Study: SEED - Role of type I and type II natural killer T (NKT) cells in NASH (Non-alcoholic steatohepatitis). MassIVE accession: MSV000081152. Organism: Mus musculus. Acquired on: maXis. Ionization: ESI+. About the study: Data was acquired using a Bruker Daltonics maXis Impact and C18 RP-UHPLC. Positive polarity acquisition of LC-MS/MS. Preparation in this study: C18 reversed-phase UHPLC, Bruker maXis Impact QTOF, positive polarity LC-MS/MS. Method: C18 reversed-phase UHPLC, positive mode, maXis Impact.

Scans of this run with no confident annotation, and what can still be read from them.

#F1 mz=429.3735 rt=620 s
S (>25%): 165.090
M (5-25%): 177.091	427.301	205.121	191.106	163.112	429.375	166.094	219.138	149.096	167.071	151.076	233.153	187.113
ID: Likely formula C29H48O2 ([M+H]+, ion C29H49O2+). Class: Prenol lipids.
Annotated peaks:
- 149.096 C10H13O+
- 151.076 C9H11O2+
- 163.112 C11H15O+
- 165.090 C10H13O2+
- 177.091 C11H13O2+
- 187.113 C13H15O+
- 191.106 C12H15O2+
- 205.121 C13H17O2+
- 219.138 C14H19O2+
- 233.153 C15H21O2+
- 429.375 C29H49O2+ precursor
Possible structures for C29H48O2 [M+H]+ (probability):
- C=C(C)CCCC(C)CCCC(C)CCCC1(C)CCc2c(C)c(O)c(C)c(C)c2O1 (30%)
- C=C(C)C(CCC(C)CCCC(C)C)CCC1(C)CCc2c(C)c(O)c(C)c(C)c2O1 (3%)
- something else (67%)

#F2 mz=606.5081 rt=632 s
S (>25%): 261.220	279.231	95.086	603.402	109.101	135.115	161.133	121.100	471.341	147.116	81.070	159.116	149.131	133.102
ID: Ion formula probably C37H68NO5+.
Annotated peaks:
- 81.070 C6H9+
- 95.086 C7H11+
- 109.101 C8H13+
- 121.100 C9H13+
- 133.102 C10H13+
- 135.115 C10H15+
- 147.116 C11H15+
- 149.131 C11H17+
- 159.116 C12H15+
- 161.133 C12H17+
- 261.220 C18H29O+
- 279.231 C18H31O2+

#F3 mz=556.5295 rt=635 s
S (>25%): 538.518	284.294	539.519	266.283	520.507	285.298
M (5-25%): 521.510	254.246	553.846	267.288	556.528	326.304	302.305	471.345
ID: Probably Cer 34:0;O3, C34H69NO4, as [M+H]+.
Annotated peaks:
- 254.246 C16H32NO+
- 266.283 C18H36N+
- 284.294 C18H38NO+
- 302.305 C18H40NO2+
- 326.304 C20H40NO2+
- 520.507 C34H66NO2+ (2 H2O lost)
- 538.518 C34H68NO3+ (H2O lost)
- 556.528 C34H70NO4+ precursor

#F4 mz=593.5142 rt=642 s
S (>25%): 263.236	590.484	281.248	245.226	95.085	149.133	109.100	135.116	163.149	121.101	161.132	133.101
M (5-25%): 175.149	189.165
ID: Likely formula C37H68O5 ([M+H]+, ion C37H69O5+). Class: Fatty Acyls.
Annotated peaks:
- 95.085 C7H11+
- 109.100 C8H13+
- 121.101 C9H13+
- 133.101 C10H13+
- 135.116 C10H15+
- 149.133 C11H17+
- 161.132 C12H17+
- 163.149 C12H19+
- 175.149 C13H19+
- 189.165 C14H21+
- 245.226 C18H29+
- 263.236 C18H31O+
- 281.248 C18H33O2+
Possible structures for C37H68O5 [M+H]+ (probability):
- CCCCCCC(O)CC=CCCCCCCCC(=O)OC(CC=CCCCCCCCC(=O)OC)CCCCCC (23%)
- COC(=O)CCCCCCCC=CCCCCCCCCOC(=O)CCCCCCCC=CCCCCCCCCO (in silico) (3%)
- CCCCCCC=CCOC(=O)C(C)CCCCCCC(O)CCCCCCC(C)C(=O)OCC=CCCCCCC (3%)
- something else (71%)

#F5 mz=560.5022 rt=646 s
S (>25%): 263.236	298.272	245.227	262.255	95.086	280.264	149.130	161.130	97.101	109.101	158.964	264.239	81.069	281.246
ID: Ion formula probably C36H66NO3+. The call may need more than this one scan.
Annotated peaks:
- 81.069 C6H9+
- 95.086 C7H11+
- 97.101 C7H13+
- 109.101 C8H13+
- 245.227 C18H29+
- 262.255 C18H32N+
- 263.236 C18H31O+
- 280.264 C18H34NO+
- 281.246 C18H33O2+
- 298.272 C18H36NO2+

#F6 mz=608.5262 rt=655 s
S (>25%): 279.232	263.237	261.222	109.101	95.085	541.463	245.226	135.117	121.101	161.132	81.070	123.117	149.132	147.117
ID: Likely formula C37H66O5 ([M+NH4]+, ion C37H70NO5+).
Annotated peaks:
- 81.070 C6H9+
- 95.085 C7H11+
- 109.101 C8H13+
- 121.101 C9H13+
- 123.117 C9H15+
- 135.117 C10H15+
- 147.117 C11H15+
- 149.132 C11H17+
- 161.132 C12H17+
- 245.226 C18H29+
- 261.222 C18H29O+
- 263.237 C18H31O+
- 279.232 C18H31O2+
- 541.463 C36H61O3+ (CH9NO2 lost)

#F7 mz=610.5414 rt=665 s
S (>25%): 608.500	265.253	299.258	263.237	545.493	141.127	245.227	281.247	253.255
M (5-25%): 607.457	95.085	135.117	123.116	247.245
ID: Low-mass fragments fit 135.117 C10H15+.

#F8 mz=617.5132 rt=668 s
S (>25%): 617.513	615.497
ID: Ion formula probably C37H70NaO5+. Another ion of the same compound would help confirm this.
